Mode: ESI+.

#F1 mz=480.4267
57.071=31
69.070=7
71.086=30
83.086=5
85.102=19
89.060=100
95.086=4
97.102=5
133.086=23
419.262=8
Small ions: 133.086 C6H13O3+, 89.060 C4H9O2+, 85.102 C6H13+, 71.086 C5H11+, 69.070 C5H9+, 57.071 C4H9+. Possible markers: 133.086 (polyethylene glycol unit), 89.060 (polyethylene glycol unit). No formula scored well. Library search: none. It comes off at 8.2 min.

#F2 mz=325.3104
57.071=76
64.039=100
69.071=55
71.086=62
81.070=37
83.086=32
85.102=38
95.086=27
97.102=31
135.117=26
Small ions: 97.102 C7H13+, 95.086 C7H11+, 85.102 C6H13+, 83.086 C6H11+, 81.070 C6H9+, 71.086 C5H11+, 69.071 C5H9+. No formula scored well. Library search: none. It comes off at 8.4 min.

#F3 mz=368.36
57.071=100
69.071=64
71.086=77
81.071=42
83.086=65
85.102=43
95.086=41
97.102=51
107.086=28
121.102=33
Ion formula probably C24H47O2+. What was isolated is the M+1 isotope of that ion. Confidence 0.88. It comes off at 8.2 min.

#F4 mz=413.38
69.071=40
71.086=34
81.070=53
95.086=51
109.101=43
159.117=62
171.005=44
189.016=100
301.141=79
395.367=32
Small ions: 159.117 C12H15+, 109.101 C8H13+, 95.086 C7H11+, 81.070 C6H9+, 71.086 C5H11+, 69.071 C5H9+. No formula scored well. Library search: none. It comes off at 8.3 min.

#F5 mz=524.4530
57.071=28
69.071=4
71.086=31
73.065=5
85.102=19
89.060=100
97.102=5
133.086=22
Small ions: 133.086 C6H13O3+, 89.060 C4H9O2+, 85.102 C6H13+, 71.086 C5H11+. Possible markers: 133.086 (polyethylene glycol unit), 89.060 (polyethylene glycol unit). No formula scored well. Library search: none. It comes off at 8.2 min.

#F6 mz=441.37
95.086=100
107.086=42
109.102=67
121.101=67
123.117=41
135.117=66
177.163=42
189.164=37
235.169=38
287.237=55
Small ions: 135.117 C10H15+, 123.117 C9H15+, 109.102 C8H13+, 107.086 C8H11+, 95.086 C7H11+. No formula scored well. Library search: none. It comes off at 8.2 min.

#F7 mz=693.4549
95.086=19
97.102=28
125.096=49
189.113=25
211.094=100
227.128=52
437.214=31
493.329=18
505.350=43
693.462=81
Small ions: 125.096 C8H13O+, 97.102 C7H13+, 95.086 C7H11+. No formula scored well. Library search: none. It comes off at 8.2 min.

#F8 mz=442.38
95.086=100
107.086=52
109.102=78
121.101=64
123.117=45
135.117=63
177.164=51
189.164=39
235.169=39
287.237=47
Small ions: 135.117 C10H15+, 123.117 C9H15+, 109.102 C8H13+, 107.086 C8H11+, 95.086 C7H11+. No formula scored well. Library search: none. It comes off at 8.2 min.

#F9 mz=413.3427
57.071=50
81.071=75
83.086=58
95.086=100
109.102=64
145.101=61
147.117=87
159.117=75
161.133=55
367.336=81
Small ions: 161.133 C12H17+, 159.117 C12H15+, 147.117 C11H15+, 145.101 C11H13+, 109.102 C8H13+, 95.086 C7H11+, 83.086 C6H11+, 81.071 C6H9+. No formula scored well. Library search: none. It comes off at 8.2 min.

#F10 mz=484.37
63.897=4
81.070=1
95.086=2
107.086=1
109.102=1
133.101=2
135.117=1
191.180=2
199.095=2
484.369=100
Small ions: 135.117 C10H15+, 133.101 C10H13+, 109.102 C8H13+, 107.086 C8H11+, 95.086 C7H11+, 81.070 C6H9+. No formula scored well. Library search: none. It comes off at 8.3 min.

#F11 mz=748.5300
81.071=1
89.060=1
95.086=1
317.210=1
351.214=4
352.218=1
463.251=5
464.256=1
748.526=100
Small ions: 95.086 C7H11+, 89.060 C4H9O2+, 81.071 C6H9+. Possible markers: 89.060 (polyethylene glycol unit). No formula scored well. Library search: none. It comes off at 8.3 min.

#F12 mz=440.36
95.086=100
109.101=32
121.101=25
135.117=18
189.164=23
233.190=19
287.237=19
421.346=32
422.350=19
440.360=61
Small ions: 135.117 C10H15+, 109.101 C8H13+, 95.086 C7H11+. No formula scored well. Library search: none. It comes off at 8.3 min.

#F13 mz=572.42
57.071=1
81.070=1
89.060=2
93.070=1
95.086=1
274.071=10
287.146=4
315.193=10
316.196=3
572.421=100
Small ions: 95.086 C7H11+, 93.070 C7H9+, 89.060 C4H9O2+, 81.070 C6H9+, 57.071 C4H9+. Possible markers: 89.060 (polyethylene glycol unit). No formula scored well. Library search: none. It comes off at 8.4 min.

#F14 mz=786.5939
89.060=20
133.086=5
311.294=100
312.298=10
Small ions: 133.086 C6H13O3+, 89.060 C4H9O2+. Possible markers: 89.060 (polyethylene glycol unit). No formula scored well. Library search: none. It comes off at 8.3 min.

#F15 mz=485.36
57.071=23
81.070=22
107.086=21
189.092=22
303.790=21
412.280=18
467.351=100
Small ions: 107.086 C8H11+, 81.070 C6H9+, 57.071 C4H9+. No formula scored well. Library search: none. It comes off at 8.4 min.

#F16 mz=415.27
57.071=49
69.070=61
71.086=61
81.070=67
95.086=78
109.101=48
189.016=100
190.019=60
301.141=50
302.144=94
Small ions: 109.101 C8H13+, 95.086 C7H11+, 81.070 C6H9+, 71.086 C5H11+, 69.070 C5H9+, 57.071 C4H9+. No formula scored well. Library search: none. It comes off at 8.3 min.

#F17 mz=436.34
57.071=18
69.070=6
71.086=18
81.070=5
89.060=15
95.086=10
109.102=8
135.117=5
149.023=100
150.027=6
Small ions: 135.117 C10H15+, 109.102 C8H13+, 95.086 C7H11+, 89.060 C4H9O2+, 81.070 C6H9+, 71.086 C5H11+, 69.070 C5H9+, 57.071 C4H9+. No formula scored well. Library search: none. It comes off at 8.3 min.

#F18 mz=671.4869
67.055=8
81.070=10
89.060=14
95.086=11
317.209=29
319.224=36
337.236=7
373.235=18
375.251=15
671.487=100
Small ions: 95.086 C7H11+, 89.060 C4H9O2+, 81.070 C6H9+, 67.055 C5H7+. Possible markers: 89.060 (polyethylene glycol unit). No formula scored well. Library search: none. It comes off at 8.3 min.

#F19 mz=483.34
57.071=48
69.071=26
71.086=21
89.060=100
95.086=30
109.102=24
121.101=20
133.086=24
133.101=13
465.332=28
Small ions: 133.101 C10H13+, 133.086 C6H13O3+, 109.102 C8H13+, 95.086 C7H11+, 89.060 C4H9O2+, 71.086 C5H11+, 69.071 C5H9+. Possible markers: 133.086 (polyethylene glycol unit), 89.060 (polyethylene glycol unit). No formula scored well. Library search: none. It comes off at 8.2 min.

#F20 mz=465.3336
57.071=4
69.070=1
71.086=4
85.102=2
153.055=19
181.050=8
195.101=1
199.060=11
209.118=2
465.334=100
Small ions: 153.055 C8H9O3+, 85.102 C6H13+, 71.086 C5H11+, 69.070 C5H9+, 57.071 C4H9+. No formula scored well. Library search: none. It comes off at 8.3 min.

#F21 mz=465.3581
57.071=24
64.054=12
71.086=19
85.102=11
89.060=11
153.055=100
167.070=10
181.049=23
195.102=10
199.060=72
Small ions: 89.060 C4H9O2+, 85.102 C6H13+, 71.086 C5H11+, 57.071 C4H9+. No formula scored well. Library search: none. It comes off at 8.4 min.

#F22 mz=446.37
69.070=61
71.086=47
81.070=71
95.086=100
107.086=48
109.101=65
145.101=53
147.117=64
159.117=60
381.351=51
Ion formula probably C29H49O3+. What was isolated is the M+1 isotope of that ion. Confidence 0.87. It comes off at 8.4 min.

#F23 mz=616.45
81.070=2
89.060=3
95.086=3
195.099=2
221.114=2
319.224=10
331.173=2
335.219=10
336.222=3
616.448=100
Small ions: 95.086 C7H11+, 89.060 C4H9O2+, 81.070 C6H9+. Possible markers: 89.060 (polyethylene glycol unit). No formula scored well. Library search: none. It comes off at 8.4 min.

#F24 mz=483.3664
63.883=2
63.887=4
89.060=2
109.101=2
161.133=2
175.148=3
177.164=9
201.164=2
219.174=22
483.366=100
Small ions: 161.133 C12H17+, 109.101 C8H13+, 89.060 C4H9O2+. No formula scored well. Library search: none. It comes off at 8.4 min.

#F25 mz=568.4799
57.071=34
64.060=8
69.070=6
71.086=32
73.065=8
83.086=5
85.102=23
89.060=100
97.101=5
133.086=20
Small ions: 133.086 C6H13O3+, 97.101 C7H13+, 89.060 C4H9O2+, 85.102 C6H13+, 83.086 C6H11+, 73.065 C4H9O+, 71.086 C5H11+, 69.070 C5H9+, 57.071 C4H9+. Possible markers: 133.086 (polyethylene glycol unit), 89.060 (polyethylene glycol unit). No formula scored well. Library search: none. It comes off at 8.2 min.

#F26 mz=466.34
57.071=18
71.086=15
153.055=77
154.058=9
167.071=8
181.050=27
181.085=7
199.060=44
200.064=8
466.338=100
Small ions: 153.055 C8H9O3+, 71.086 C5H11+. No formula scored well. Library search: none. It comes off at 8.3 min.

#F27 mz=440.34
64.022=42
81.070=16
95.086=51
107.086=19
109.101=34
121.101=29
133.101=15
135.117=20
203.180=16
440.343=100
Small ions: 135.117 C10H15+, 133.101 C10H13+, 109.101 C8H13+, 107.086 C8H11+, 95.086 C7H11+, 81.070 C6H9+. No formula scored well. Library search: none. It comes off at 8.4 min.

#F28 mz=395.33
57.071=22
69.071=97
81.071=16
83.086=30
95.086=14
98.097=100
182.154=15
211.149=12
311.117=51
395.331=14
Small ions: 98.097 C6H12N+, 95.086 C7H11+, 83.086 C6H11+, 81.071 C6H9+, 69.071 C5H9+. No formula scored well. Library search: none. It comes off at 8.2 min.

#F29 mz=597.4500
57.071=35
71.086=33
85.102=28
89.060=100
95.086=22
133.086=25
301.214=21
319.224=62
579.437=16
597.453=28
Small ions: 133.086 C6H13O3+, 95.086 C7H11+, 89.060 C4H9O2+, 85.102 C6H13+, 71.086 C5H11+. Possible markers: 133.086 (polyethylene glycol unit), 89.060 (polyethylene glycol unit). No formula scored well. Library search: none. It comes off at 8.4 min.

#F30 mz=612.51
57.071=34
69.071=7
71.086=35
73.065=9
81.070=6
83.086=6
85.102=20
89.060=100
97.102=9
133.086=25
Small ions: 133.086 C6H13O3+, 97.102 C7H13+, 89.060 C4H9O2+, 85.102 C6H13+, 83.086 C6H11+, 81.070 C6H9+, 73.065 C4H9O+, 71.086 C5H11+, 69.071 C5H9+, 57.071 C4H9+. Possible markers: 133.086 (polyethylene glycol unit), 89.060 (polyethylene glycol unit). No formula scored well. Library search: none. It comes off at 8.2 min.

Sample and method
Sample origin: Euphorbiaceae
Instrument: Q-Exactive Plus
Preparation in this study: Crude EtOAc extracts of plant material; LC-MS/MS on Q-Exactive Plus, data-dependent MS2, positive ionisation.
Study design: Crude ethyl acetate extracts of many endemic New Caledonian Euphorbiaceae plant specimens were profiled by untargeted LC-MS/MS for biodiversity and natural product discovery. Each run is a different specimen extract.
Extract: ethyl acetate
Method: Q-Exactive Plus, ddMS2, positive mode
Setting: New Caledonia
Material: plant crude extract
Data set: New Caledonian Euphorbiaceae part2
